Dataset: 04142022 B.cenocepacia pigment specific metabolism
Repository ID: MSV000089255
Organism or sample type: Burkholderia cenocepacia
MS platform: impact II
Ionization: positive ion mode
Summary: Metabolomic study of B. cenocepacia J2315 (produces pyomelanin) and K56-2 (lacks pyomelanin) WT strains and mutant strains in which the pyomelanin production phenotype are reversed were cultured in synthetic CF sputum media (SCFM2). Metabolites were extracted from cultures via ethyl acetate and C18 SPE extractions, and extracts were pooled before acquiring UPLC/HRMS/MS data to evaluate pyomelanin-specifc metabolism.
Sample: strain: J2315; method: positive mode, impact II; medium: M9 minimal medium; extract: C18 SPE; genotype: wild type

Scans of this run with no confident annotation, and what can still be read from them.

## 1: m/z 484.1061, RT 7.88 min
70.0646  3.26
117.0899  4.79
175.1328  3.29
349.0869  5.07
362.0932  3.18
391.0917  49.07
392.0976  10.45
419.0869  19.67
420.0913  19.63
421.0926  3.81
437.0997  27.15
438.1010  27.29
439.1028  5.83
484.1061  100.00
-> Mass differences fit CH2O2 to 438.1010. Fragments with one fitting formula: 70.0646 C4H8N+.

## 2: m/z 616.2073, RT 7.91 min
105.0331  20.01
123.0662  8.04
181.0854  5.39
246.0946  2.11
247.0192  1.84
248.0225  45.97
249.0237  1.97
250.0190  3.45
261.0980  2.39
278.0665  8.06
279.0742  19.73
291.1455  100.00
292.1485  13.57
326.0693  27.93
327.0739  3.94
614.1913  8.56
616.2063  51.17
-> Fragments with one fitting formula: 123.0662 C5H7N4+. Formula candidates: C24H34N5O14+ 0.20.

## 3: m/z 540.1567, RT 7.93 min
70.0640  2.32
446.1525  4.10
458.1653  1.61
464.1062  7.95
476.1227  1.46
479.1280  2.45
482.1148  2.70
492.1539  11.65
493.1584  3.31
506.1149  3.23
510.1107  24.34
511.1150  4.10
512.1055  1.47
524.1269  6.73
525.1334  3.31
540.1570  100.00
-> Mass differences fit CH4S to 492.1539. Formula candidates: C30H26N3O5S+ 0.13.

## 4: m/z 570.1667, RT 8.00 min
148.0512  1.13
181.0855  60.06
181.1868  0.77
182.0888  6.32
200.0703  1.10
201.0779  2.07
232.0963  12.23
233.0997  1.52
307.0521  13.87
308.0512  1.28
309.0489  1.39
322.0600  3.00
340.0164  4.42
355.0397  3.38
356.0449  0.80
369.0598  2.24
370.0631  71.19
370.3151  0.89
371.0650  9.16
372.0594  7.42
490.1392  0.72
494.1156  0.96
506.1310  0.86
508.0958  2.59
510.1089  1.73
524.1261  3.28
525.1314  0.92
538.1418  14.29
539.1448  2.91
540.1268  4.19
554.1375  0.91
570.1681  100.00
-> Formula candidates: C31H28N3O6S+ 0.10.

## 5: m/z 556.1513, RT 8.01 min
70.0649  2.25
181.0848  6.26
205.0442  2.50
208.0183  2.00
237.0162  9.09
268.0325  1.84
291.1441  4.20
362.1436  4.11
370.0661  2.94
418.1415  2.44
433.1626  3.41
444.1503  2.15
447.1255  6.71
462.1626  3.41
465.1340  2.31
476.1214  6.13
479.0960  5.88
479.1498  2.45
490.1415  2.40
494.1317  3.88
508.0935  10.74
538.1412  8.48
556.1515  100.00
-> Mass differences fit H2O to 538.1412. Fragments with one fitting formula: 70.0649 C4H8N+. Formula candidates: C30H26N3O6S+ 0.33; C27H24F2N3O8+ 0.12.

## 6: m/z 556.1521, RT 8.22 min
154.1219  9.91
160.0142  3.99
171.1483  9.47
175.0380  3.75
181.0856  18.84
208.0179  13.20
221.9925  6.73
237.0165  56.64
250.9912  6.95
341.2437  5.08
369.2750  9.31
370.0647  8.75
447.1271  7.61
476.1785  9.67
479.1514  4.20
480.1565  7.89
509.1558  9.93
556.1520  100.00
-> Fragments with one fitting formula: 171.1483 C9H19N2O+, 154.1219 C9H16NO+. Formula candidates: C30H26N3O6S+ 0.10.

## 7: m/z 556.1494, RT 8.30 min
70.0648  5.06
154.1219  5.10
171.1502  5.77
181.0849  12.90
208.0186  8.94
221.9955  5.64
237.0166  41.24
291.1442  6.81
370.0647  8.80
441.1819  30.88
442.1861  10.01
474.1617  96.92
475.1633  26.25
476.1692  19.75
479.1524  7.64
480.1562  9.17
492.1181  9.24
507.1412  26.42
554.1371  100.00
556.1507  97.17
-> Fragments with one fitting formula: 154.1219 C9H16NO+, 70.0648 C4H8N+.

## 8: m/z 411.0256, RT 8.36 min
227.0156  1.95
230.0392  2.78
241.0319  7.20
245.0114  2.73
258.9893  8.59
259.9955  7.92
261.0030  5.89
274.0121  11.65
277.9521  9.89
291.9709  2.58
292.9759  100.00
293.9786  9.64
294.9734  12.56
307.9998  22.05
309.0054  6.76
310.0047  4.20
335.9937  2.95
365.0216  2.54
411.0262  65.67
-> Formula candidates: C11H15N4O9S2+ 0.22.

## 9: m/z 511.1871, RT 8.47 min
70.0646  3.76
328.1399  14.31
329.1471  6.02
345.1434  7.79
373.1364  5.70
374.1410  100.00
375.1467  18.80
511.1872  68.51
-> Formula candidates: C27H31N2O6S+ 0.18.

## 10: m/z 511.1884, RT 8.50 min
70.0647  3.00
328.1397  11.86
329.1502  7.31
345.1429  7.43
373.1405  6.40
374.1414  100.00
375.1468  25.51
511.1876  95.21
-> Formula candidates: C27H31N2O6S+ 0.35.

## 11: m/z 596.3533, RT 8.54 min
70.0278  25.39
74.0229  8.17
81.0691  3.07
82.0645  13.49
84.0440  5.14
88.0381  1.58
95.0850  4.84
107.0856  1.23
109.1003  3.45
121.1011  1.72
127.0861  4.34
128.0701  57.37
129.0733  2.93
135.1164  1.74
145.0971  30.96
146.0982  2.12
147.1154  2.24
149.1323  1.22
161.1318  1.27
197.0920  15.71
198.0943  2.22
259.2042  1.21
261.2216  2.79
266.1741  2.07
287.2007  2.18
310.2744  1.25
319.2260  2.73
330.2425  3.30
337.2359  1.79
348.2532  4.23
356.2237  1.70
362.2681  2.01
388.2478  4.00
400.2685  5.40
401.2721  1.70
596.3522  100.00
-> Fragments with one fitting formula: 128.0701 C6H10NO2+, 127.0861 C6H11N2O+, 109.1003 C8H13+, 95.0850 C7H11+, 84.0440 C4H6NO+, 82.0645 C5H8N+, 81.0691 C6H9+, 74.0229 C2H4NO2+, 70.0278 C3H4NO+.

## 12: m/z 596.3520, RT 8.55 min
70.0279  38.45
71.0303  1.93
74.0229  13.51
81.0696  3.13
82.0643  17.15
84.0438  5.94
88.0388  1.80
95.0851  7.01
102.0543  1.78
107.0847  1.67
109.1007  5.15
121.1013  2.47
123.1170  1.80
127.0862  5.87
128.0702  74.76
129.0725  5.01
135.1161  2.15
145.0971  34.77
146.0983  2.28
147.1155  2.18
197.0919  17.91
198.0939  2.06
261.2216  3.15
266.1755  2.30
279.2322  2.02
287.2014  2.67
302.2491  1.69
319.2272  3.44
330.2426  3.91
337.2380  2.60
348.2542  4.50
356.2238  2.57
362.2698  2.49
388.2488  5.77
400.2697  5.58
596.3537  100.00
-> Fragments with one fitting formula: 128.0702 C6H10NO2+, 127.0862 C6H11N2O+, 109.1007 C8H13+, 95.0851 C7H11+, 84.0438 C4H6NO+, 82.0643 C5H8N+, 74.0229 C2H4NO2+, 70.0279 C3H4NO+.

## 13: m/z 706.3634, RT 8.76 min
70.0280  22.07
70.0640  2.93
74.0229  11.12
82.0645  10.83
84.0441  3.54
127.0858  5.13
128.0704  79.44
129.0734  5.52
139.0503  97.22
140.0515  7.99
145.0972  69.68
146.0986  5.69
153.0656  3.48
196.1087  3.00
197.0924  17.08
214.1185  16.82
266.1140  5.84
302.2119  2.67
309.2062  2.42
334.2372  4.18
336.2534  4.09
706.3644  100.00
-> Fragments with one fitting formula: 128.0704 C6H10NO2+, 127.0858 C6H11N2O+, 82.0645 C5H8N+, 74.0229 C2H4NO2+, 70.0280 C3H4NO+.

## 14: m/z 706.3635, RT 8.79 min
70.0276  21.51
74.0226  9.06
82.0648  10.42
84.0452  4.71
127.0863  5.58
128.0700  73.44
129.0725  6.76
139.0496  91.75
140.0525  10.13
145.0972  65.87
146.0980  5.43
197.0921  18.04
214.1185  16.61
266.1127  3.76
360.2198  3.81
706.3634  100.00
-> Fragments with one fitting formula: 139.0496 C6H7N2O2+, 128.0700 C6H10NO2+, 127.0863 C6H11N2O+, 82.0648 C5H8N+.

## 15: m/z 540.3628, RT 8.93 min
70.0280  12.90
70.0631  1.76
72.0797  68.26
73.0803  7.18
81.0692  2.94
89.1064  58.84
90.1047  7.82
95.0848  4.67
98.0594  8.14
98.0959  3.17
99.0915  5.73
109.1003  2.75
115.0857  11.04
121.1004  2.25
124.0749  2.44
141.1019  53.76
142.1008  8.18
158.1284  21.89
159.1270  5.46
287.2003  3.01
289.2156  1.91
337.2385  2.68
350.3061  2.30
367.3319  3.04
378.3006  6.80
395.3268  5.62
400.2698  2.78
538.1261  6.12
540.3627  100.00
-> Fragments with one fitting formula: 141.1019 C7H13N2O+, 115.0857 C5H11N2O+, 99.0915 C5H11N2+, 98.0594 C5H8NO+, 95.0848 C7H11+, 89.1064 C4H13N2+, 70.0280 C3H4NO+.

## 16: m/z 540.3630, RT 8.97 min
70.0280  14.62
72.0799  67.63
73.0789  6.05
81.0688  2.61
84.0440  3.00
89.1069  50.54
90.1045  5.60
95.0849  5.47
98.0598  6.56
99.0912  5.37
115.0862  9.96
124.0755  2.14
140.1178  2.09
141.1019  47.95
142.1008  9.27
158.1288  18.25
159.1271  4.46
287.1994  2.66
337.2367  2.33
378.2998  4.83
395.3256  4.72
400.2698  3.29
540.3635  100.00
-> Fragments with one fitting formula: 141.1019 C7H13N2O+, 115.0862 C5H11N2O+, 99.0912 C5H11N2+, 98.0598 C5H8NO+, 95.0849 C7H11+, 89.1069 C4H13N2+, 72.0799 C4H10N+, 70.0280 C3H4NO+.
